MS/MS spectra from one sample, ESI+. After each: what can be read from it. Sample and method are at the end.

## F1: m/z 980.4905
high, >50%: 665.3474,980.4913 [C42H71N9NaO16+ (precursor)],750.3270
mid, 15-50%: 566.2796,641.3134,881.4231,678.3422,435.1837,768.3370
low, <15%: 666.3541,544.2614,578.3146,86.0964 [C5H12N+],652.3281,453.1959,70.0653 [C4H8N+],465.2331,363.2014
What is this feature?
Tentative composition C42H71N9NaO16+. Eluted at 226 s.

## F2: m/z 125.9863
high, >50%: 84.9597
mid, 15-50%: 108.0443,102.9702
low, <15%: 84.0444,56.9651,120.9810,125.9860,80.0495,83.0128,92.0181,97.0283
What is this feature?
Likely calcium adduct ion: CaC3H4NO2+. Eluted at 235 s.

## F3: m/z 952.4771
high, >50%: 360.1548 [C18H22N3O5+],70.0652 [C4H8N+],417.1761,217.1333 [C13H17N2O+],502.2652
mid, 15-50%: 245.1281 [C14H17N2O2+],86.0964 [C5H12N+],530.2598,286.1398 [C12H20N3O5+],136.0757 [C8H10NO+]
low, <15%: 320.1241 [C15H18N3O5+],434.2035,484.2543,120.0808 [C8H10N+],235.1078 [C12H15N2O3+],405.2116 [C19H33O9+],615.3519,189.1226 [C8H17N2O3+]
Identity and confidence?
Likely formula C46H65N9O13 ([M+H]+, ion C46H66N9O13+). Eluted at 236 s.

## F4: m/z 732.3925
high, >50%: 70.0653 [C4H8N+],169.0972 [C8H13N2O2+],141.1022 [C7H13N2O+],360.1551 [C18H22N3O5+],120.0808 [C8H10N+]
mid, 15-50%: 217.1335 [C13H17N2O+],417.1765,86.0964 [C5H12N+],245.1283 [C14H17N2O2+],320.1236 [C15H18N3O5+],573.3027 [C28H41N6O7+ (loss of C7H13NO3)],502.2659,209.1649 [C12H21N2O+],488.2144 [C23H30N5O7+]
low, <15%: 237.1592 [C13H21N2O2+],431.1923,460.2202,143.1179 [C7H15N2O+]
Annotation?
Tentatively CCC(C)C(NC(=O)CNC(=O)C(CC(=O)O)NC(=O)C(Cc1ccccc1)NC(=O)C1CCCN1C(=O)C(C)N)C(=O)NC(CC(C)C)C(=O)O or a related isomer (C35H53N7O10, [M+H]+). Class: Polypeptides. Eluted at 231 s.
Candidates for C35H53N7O10 [M+H]+, with the chance of each: CCC(C)C(NC(=O)CNC(=O)C(CC(=O)O)NC(=O)C(Cc1ccccc1)NC(=O)C1CCCN1C(=O)C(C)N)C(=O)NC(CC(C)C)C(=O)O 0.23 | none of these 0.77

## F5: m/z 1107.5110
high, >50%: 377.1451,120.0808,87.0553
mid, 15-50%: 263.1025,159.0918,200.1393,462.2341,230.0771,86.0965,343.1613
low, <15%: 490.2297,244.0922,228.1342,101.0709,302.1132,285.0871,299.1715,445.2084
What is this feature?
By mass alone: 159.0918 C10H11N2+, 120.0808 C8H10N+, 101.0709 C4H9N2O+, 87.0553 C3H7N2O+, 86.0965 C5H12N+. Often a marker: 159.0918 (tryptophan immonium), 120.0808 (phenylalanine immonium), 86.0965 (leucine or isoleucine immonium); isomers are possible. Eluted at 231 s.

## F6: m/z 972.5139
high, >50%: 301.1291,215.1389 [C10H19N2O3+],159.0917 [C10H11N2+],86.0964 [C5H12N+],246.1082 [C9H16N3O5+],273.1348 [C14H17N4O2+],400.1977,228.1336 [C10H18N3O3+]
mid, 15-50%: 228.0979 [C9H14N3O4+],456.2104 [C20H26N9O4+],130.0652 [C9H8N+],341.1817,201.1232 [C9H17N2O3+],642.2899,473.2363,240.1339 [C11H18N3O3+],455.2242,659.3150
Annotation?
Tentative composition C45H70N11O13+. Eluted at 228 s.

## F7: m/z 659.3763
high, >50%: 263.1389 [C14H19N2O3+],70.0652 [C4H8N+]
mid, 15-50%: 169.1336 [C9H17N2O+],197.1283 [C10H17N2O2+]
low, <15%: 201.1233 [C9H17N2O3+],173.1286 [C8H17N2O2+],298.1759 [C14H24N3O4+],86.0964 [C5H12N+],264.1421
Best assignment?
Tentative composition C33H51N6O8+. Another ion of the same compound would help confirm this. Eluted at 231 s.

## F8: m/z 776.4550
high, >50%: 86.0964 [C5H12N+],199.1805 [C11H23N2O+],286.1395 [C12H20N3O5+]
mid, 15-50%: 72.0809 [C4H10N+],272.1239 [C11H18N3O5+],227.1752 [C12H23N2O2+],357.2128,120.0808 [C8H10N+],399.2234,279.1700 [C15H23N2O3+],385.2082 [C17H29N4O6+],247.1441 [C14H19N2O2+]
low, <15%: 233.1648 [C14H21N2O+],219.1490 [C13H19N2O+],187.1076 [C8H15N2O3+],244.1291 [C10H18N3O4+],253.2274 [C15H29N2O+],261.1599 [C15H21N2O2+]
Annotation?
Likely formula C38H61N7O10 ([M+H]+, ion C38H62N7O10+). Eluted at 248 s.

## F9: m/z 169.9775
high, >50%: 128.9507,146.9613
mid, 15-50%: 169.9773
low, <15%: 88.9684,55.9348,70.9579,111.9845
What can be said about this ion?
Likely inorganic or metal-containing ion. Eluted at 230 s.

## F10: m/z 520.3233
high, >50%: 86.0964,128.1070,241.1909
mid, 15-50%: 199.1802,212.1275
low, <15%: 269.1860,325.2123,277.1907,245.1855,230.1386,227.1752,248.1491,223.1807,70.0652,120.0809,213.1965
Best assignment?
By mass alone: 128.1070 C7H14NO+, 86.0964 C5H12N+. Often a marker: 86.0964 (leucine or isoleucine immonium); isomers are possible. Eluted at 242 s.

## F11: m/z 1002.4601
high, >50%: 223.1075,120.0808 [C8H10N+],86.0964 [C5H12N+],320.1241,136.0757 [C8H10NO+],291.1702,251.1021 [C12H15N2O4+],319.1653
mid, 15-50%: 286.1398,263.1021 [C13H15N2O4+],387.2021,405.2135,143.1176 [C7H15N2O+],258.1443 [C11H20N3O4+],552.2103,405.1393,438.1640,171.1124 [C8H15N2O2+]
Best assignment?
Tentative composition C46H68N9O14S+. Eluted at 248 s.

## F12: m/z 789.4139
high, >50%: 70.0653 [C4H8N+],360.1550 [C18H22N3O5+],169.0971 [C8H13N2O2+],141.1021 [C7H13N2O+],417.1764,120.0807 [C8H10N+],573.3025
mid, 15-50%: 217.1334 [C13H17N2O+],86.0964 [C5H12N+],502.2657,245.1283 [C14H17N2O2+],209.1647 [C12H21N2O+],488.2141,286.1395 [C12H20N3O5+],237.1598 [C13H21N2O2+],431.1917,320.1239 [C15H18N3O5+],460.2189
What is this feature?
Tentative composition C37H57N8O11+. Eluted at 225 s.

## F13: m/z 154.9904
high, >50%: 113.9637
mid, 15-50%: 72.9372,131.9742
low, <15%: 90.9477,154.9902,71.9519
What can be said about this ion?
Likely inorganic or metal-containing ion. Eluted at 233 s.

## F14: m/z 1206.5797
high, >50%: 377.1453,120.0807 [C8H10N+]
mid, 15-50%: 263.1024 [C13H15N2O4+],159.0917 [C10H11N2+],87.0553 [C3H7N2O+],301.1138,462.2341,200.1394 [C9H18N3O2+],230.0771 [C8H12N3O5+],86.0964 [C5H12N+],490.2294,343.1610 [C14H23N4O6+],445.2078,244.0923 [C9H14N3O5+]
low, <15%: 302.1135 [C15H16N3O4+],228.1340 [C10H18N3O3+],631.2867,484.2188
Identity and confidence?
Tentative composition C56H80N13O17+. Eluted at 238 s.

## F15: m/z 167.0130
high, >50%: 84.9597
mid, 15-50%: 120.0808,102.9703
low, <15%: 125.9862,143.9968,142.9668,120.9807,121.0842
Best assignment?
Likely calcium adduct ion: CaC5H7N2O2+. Eluted at 225 s.

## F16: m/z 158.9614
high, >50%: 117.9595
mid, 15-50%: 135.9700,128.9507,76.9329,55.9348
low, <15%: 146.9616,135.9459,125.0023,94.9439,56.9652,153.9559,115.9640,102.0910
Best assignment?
Likely inorganic or metal-containing ion. Eluted at 235 s.

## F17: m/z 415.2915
high, >50%: 86.0964 [C5H12N+]
mid, 15-50%: 143.1179 [C7H15N2O+],171.1127 [C8H15N2O2+]
low, <15%: 245.1858 [C12H25N2O3+ (loss of C8H14N2O2)],199.1804 [C11H23N2O+],132.1019,170.0599,229.1546,70.0652
Which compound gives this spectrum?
Tentatively CC(C)CC(NC(=O)C(CC(C)C)NC(=O)C(NC(=O)C(C)N)C(C)C)C(=O)O or a related isomer (C20H38N4O5, [M+H]+). Eluted at 223 s.

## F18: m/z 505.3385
high, >50%: 86.0964 [C5H12N+]
mid, 15-50%: 233.1648 [C14H21N2O+],120.0807 [C8H10N+],199.1804 [C11H23N2O+]
low, <15%: 70.0652 [C4H8N+],261.1596 [C15H21N2O2+],227.1751 [C12H23N2O2+],245.1848,263.1393 [C14H19N2O3+],279.1691
Which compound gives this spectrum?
Tentatively CC(C)CC(N)C(=O)NC(CC(C)C)C(=O)NC(CC(C)C)C(=O)NC(Cc1ccccc1)C(=O)O or a related isomer (C27H44N4O5, [M+H]+). Class: Polypeptides. Eluted at 249 s.
Candidates for C27H44N4O5 [M+H]+, with the chance of each: CC(C)CC(N)C(=O)NC(CC(C)C)C(=O)NC(CC(C)C)C(=O)NC(Cc1ccccc1)C(=O)O 0.15 | CCC(C)C(N)C(=O)NC(C(=O)NC(C(=O)NC(Cc1ccccc1)C(=O)O)C(C)CC)C(C)CC 0.06 | none of these 0.79

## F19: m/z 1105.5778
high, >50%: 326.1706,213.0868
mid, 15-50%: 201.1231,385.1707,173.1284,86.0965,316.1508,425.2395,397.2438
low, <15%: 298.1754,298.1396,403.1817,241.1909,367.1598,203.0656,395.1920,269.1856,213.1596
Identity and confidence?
By mass alone: 173.1284 C8H17N2O2+, 86.0965 C5H12N+. Often a marker: 86.0965 (leucine or isoleucine immonium); isomers are possible. Eluted at 250 s.

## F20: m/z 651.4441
high, >50%: 197.1283 [C10H17N2O2+],169.1336 [C9H17N2O+],227.1753 [C12H23N2O2+]
mid, 15-50%: 199.1804 [C11H23N2O+],86.0965 [C5H12N+],116.0706 [C5H10NO2+],70.0653 [C4H8N+],211.1442 [C11H19N2O2+],310.2125 [C16H28N3O3+]
low, <15%: 72.0809 [C4H10N+],183.1494 [C10H19N2O+],215.1395 [C10H19N2O3+],312.1914 [C15H26N3O4+],324.2295
Best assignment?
Tentative composition C33H59N6O7+. Eluted at 244 s.

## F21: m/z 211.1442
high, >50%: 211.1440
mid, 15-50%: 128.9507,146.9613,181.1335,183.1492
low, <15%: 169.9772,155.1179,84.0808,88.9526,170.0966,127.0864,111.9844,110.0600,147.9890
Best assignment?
Tentative composition C11H19N2O2+. Another ion of the same compound would help confirm this. Eluted at 241 s.

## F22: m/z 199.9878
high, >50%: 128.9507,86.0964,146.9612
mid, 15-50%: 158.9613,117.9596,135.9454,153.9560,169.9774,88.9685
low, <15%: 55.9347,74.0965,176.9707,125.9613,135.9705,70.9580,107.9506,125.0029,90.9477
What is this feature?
Likely inorganic or metal-containing ion. Eluted at 228 s.

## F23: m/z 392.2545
high, >50%: 86.0964 [C5H12N+],120.0808 [C8H10N+]
mid, 15-50%: 233.1646 [C14H21N2O+ (loss of C7H13NO3)],199.1805 [C11H23N2O+ (loss of C10H11NO3)]
low, <15%: 149.0234 [C8H5O3+],245.1854 [C12H25N2O3+ (loss of C9H9NO)],70.0652 [C4H8N+],347.0313,136.0753
Best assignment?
Tentatively Leu-Leu-Phe, CC(C)CC(N)C(=O)NC(CC(C)C)C(=O)NC(Cc1ccccc1)C(=O)O or a related isomer (C21H33N3O4, [M+H]+). Eluted at 233 s.
Candidates for C21H33N3O4 [M+H]+, with the chance of each: Leu-Leu-Phe, CC(C)CC(N)C(=O)NC(CC(C)C)C(=O)NC(Cc1ccccc1)C(=O)O 0.21 | Ile-Leu-Phe, CCC(C)C(N)C(=O)NC(CC(C)C)C(=O)NC(Cc1ccccc1)C(=O)O 0.05 | Leu-Ile-Phe, CCC(C)C(NC(=O)C(N)CC(C)C)C(=O)NC(Cc1ccccc1)C(=O)O 0.05 | Ile-Ile-Phe, CCC(C)C(N)C(=O)NC(C(=O)NC(Cc1ccccc1)C(=O)O)C(C)CC 0.04 | none of these 0.65

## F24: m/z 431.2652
high, >50%: 272.1753 [C16H22N3O+ (loss of C7H13NO3)],255.1488 [C16H19N2O+ (loss of C7H16N2O3)],159.0916 [C10H11N2+]
mid, 15-50%: 187.0864 [C11H11N2O+],200.1432 [C14H18N+],170.0599 [C11H8NO+],86.0964 [C5H12N+],130.0650 [C9H8N+],227.1540 [C15H19N2+]
low, <15%: 141.1021 [C7H13N2O+],132.0806 [C9H10N+],210.1273 [C15H16N+],245.1856 [C12H25N2O3+ (loss of C11H10N2O)],283.1432 [C17H19N2O2+ (loss of C6H16N2O2)],198.1275 [C14H16N+],273.1801,144.0807 [C10H10N+],143.1178 [C7H15N2O+]
What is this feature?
Tentatively CCC(C)C(NC(=O)C(N)Cc1c[nH]c2ccccc12)C(=O)NC(CC(C)C)C(=O)O or a related isomer (C23H34N4O4, [M+H]+). Eluted at 239 s.
Candidates for C23H34N4O4 [M+H]+, with the chance of each: CCC(C)C(NC(=O)C(N)Cc1c[nH]c2ccccc12)C(=O)NC(CC(C)C)C(=O)O 0.13 | CCC(C)C(NC(=O)C(CC(C)C)NC(=O)C(N)Cc1c[nH]c2ccccc12)C(=O)O 0.11 | CCC(C)C(NC(=O)C(NC(=O)C(N)Cc1c[nH]c2ccccc12)C(C)CC)C(=O)O 0.09 | CC(C)CC(NC(=O)C(CC(C)C)NC(=O)C(N)Cc1c[nH]c2ccccc12)C(=O)O 0.09 | none of these 0.58

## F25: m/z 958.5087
high, >50%: 213.0867 [C9H13N2O4+]
mid, 15-50%: 201.1232 [C9H17N2O3+],326.1704 [C15H24N3O5+],173.1284 [C8H17N2O2+],86.0964 [C5H12N+],385.1711,443.2494,70.0652 [C4H8N+],316.1500 [C13H22N3O6+],231.1701 [C11H23N2O3+]
low, <15%: 203.0661 [C7H11N2O5+],298.1393 [C13H20N3O5+],241.1908 [C13H25N2O2+],403.1821,185.0920 [C8H13N2O3+],229.1181 [C10H17N2O4+],298.1757 [C14H24N3O4+],269.1856 [C14H25N2O3+]
Best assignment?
Tentative composition C42H72N9O16+. Eluted at 225 s.

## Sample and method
Source given for the study: Mammalia
Acquired on: Q Exactive
Preparation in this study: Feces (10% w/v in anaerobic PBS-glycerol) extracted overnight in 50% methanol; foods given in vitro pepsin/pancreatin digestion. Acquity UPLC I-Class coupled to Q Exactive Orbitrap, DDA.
Extract: 50% methanol
Material: in vitro digested food
Method: LC-MS/MS, Q Exactive, DDA
Study: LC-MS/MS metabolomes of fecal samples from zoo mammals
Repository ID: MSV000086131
